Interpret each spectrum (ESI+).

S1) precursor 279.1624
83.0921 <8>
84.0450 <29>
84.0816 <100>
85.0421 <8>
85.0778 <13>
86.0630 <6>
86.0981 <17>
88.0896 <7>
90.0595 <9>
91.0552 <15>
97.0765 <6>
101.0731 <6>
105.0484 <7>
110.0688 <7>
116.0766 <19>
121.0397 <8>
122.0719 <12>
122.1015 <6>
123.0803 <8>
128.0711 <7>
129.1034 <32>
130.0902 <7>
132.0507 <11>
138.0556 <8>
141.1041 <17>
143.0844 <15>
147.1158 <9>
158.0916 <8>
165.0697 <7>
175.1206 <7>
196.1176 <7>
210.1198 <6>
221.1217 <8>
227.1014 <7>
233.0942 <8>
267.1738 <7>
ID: Low-mass fragments fit 97.0765 C5H9N2+, 91.0552 C7H7+, 84.0816 C5H10N+. Formula: undetermined. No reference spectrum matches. tR 131 s.

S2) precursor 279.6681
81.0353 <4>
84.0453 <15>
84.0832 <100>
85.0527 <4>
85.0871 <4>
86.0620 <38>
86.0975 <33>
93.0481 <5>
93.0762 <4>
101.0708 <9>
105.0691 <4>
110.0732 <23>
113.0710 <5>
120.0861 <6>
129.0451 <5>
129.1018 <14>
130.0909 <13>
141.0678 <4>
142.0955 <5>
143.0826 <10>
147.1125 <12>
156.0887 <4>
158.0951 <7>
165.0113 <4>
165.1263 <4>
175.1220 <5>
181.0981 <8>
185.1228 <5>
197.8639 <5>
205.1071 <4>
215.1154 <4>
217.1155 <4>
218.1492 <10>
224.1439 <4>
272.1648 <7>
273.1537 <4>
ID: Formula: undetermined. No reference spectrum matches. tR 132 s.

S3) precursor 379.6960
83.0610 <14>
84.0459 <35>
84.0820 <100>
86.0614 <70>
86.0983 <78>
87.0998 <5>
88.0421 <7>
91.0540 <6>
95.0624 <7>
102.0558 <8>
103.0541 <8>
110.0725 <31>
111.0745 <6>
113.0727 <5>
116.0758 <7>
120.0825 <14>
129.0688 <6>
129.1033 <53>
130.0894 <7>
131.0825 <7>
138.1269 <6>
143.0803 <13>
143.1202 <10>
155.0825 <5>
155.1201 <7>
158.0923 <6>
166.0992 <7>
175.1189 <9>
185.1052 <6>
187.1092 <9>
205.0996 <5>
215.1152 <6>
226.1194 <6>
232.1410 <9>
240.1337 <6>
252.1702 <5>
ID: Low-mass fragments fit 129.1033 C6H13N2O+, 103.0541 C8H7+, 102.0558 C4H8NO2+, 86.0614 C4H8NO+, 84.0820 C5H10N+, 84.0459 C4H6NO+, 83.0610 C4H7N2+. Formula: undetermined. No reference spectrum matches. tR 134 s.

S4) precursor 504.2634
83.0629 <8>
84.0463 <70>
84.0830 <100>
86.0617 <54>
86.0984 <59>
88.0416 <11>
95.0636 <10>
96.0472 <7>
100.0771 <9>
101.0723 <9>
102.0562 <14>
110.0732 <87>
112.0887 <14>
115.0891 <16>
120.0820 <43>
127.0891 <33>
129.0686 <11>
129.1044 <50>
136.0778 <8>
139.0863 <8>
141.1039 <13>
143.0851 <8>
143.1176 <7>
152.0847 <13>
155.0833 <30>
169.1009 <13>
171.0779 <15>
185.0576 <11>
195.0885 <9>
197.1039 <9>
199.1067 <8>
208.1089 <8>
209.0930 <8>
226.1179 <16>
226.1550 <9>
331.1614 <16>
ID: Low-mass fragments fit 120.0820 C8H10N+, 102.0562 C4H8NO2+, 101.0723 C4H9N2O+, 100.0771 C5H10NO+. Formula: undetermined. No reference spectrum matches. tR 137 s.

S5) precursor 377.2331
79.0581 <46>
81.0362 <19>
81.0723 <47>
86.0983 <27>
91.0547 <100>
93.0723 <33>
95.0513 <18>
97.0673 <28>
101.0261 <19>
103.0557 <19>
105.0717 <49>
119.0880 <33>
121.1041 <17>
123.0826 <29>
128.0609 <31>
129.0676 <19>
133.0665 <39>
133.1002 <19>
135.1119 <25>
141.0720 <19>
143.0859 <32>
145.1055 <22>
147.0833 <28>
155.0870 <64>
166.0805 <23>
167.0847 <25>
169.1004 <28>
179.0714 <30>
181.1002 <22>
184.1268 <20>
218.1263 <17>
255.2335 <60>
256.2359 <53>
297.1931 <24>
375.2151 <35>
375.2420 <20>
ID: Low-mass fragments fit 143.0859 C11H11+, 135.1119 C5H15N2O2+, 91.0547 C7H7+. Formula: undetermined. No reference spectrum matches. tR 168 s.

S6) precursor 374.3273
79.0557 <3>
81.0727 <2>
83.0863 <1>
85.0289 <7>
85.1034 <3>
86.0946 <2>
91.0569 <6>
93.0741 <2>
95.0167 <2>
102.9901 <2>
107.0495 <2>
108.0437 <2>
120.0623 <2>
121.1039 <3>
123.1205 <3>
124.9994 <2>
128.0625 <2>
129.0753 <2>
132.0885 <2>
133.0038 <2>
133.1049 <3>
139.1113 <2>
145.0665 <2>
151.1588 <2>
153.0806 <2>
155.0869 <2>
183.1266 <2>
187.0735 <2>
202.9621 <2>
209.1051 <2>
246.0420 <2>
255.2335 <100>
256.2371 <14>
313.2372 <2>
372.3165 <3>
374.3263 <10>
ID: Tentative formulas, best first: C21H44NO4+ (score 0.55, explains 43%). Top candidate: [M+NH4]+ of C21H40O4. If C21H44NO4+: assigned ions: 255.2335 C16H31O2+, 85.0289 C4H5O2+. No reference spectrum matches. tR 171 s.

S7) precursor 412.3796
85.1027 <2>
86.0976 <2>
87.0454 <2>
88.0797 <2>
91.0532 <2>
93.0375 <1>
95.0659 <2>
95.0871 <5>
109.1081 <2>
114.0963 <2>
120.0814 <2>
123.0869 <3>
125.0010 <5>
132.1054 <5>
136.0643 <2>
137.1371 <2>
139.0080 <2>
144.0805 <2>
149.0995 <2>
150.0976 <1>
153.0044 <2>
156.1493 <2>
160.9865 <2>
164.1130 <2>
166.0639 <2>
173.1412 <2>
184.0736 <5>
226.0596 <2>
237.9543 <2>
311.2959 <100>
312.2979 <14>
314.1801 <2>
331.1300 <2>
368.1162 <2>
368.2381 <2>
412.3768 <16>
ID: Tentative composition C25H50NO3+. tR 207 s.
Annotated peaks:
95.0871: C7H11+
311.2959: C20H39O2+ (loss of C5H11NO)
412.3768: C25H50NO3+ precursor

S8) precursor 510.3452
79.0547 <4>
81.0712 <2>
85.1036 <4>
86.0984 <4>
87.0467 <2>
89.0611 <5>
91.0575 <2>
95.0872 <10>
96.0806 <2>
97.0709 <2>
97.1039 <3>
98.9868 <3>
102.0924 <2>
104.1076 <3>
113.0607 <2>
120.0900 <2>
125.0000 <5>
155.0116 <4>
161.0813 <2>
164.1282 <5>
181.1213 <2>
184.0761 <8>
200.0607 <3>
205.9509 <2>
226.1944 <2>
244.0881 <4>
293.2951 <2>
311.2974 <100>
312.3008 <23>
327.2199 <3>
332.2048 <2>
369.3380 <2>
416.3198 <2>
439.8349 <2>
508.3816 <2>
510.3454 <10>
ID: Low-mass fragments fit 164.1282 C7H18NO3+, 89.0611 C4H9O2+. Tentative formulas, best first: C28H48NO7+ (score 0.26, explains 72%). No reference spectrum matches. tR 213 s.

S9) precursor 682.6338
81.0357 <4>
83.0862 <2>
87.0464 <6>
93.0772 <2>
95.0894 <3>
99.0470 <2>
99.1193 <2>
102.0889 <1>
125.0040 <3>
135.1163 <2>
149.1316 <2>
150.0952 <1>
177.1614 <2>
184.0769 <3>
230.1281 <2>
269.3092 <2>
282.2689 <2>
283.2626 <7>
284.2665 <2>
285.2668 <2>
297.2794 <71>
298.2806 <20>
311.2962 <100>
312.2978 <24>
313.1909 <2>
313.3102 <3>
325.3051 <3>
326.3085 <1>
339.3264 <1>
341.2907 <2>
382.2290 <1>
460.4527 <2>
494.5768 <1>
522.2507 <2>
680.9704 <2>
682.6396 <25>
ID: Tentative composition C42H84NO5+. tR 378 s.
Ranked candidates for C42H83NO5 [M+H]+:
CCCCCCCCCCCCCCCCCC(=O)OCCN(CCO)CCOC(=O)CCCCCCCCCCCCCCCCC, p=0.30
something else, p=0.70
Annotated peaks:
283.2626: C18H35O2+
297.2794: C19H37O2+
311.2962: C20H39O2+
682.6396: C42H84NO5+ precursor

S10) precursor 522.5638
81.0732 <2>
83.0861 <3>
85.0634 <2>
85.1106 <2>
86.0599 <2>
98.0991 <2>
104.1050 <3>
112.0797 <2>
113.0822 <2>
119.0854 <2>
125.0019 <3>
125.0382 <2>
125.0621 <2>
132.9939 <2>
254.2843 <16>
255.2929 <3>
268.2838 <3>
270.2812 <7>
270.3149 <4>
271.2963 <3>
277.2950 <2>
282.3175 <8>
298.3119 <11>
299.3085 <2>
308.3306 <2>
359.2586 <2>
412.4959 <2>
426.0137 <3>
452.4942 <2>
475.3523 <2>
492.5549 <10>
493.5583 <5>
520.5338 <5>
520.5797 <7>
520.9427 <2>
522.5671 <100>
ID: Precursor loses CH2O to 492.5549. Tentative formulas, best first: C35H72NO+ (score 0.52, explains 55%). Top candidate: [M+H]+ of C35H71NO. If C35H72NO+: fragments: 492.5549 C34H70N+, 308.3306 C21H42N+, 298.3119 C19H40NO+, 282.3175 C19H40N+, 270.3149 C18H40N+, 270.2812 C17H36NO+, 254.2843 C17H36N+, 86.0599 C4H8NO+, 83.0861 C6H11+. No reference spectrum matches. tR 496 s.

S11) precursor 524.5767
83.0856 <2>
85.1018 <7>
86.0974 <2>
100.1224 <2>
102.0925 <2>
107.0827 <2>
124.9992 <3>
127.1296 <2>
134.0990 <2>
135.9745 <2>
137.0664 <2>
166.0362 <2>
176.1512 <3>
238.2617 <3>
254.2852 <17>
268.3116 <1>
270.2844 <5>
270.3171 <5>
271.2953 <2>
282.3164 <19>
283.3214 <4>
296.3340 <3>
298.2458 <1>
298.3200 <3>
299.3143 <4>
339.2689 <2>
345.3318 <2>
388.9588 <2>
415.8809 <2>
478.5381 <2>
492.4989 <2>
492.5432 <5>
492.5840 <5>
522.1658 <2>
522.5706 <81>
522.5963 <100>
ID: Ion formula C35H74NO+; adduct and structure open. This scan alone may not settle the call. Some main peaks are unassigned, so the spectrum may be mixed. tR 498 s.

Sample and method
Species: Mus musculus
Acquired on: maXis
Sample metadata: health: chronic Trypanosoma cruzi infection (Chagas disease); material: heart tissue
Study: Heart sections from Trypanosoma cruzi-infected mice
